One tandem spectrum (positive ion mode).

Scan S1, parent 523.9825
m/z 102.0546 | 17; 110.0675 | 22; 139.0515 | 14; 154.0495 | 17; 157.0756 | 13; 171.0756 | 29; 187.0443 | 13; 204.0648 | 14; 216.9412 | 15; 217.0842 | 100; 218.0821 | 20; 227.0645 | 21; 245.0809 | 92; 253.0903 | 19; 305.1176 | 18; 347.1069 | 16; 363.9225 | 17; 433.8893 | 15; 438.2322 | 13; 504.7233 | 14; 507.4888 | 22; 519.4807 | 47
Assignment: Small ions: 171.0756 C7H11N2O3+, 157.0756 C10H9N2+, 154.0495 C7H8NO3+, 102.0546 C4H8NO2+. No confident formula. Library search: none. Elutes at 75 s.

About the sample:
Source: Homo sapiens
MS platform: maXis 4G
Preparation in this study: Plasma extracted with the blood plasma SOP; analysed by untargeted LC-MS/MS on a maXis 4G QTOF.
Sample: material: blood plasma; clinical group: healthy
Study: Nobel twin study blood plasma
Keywords: blood, serum, twins, NAFLD, Cirrhosis
MassIVE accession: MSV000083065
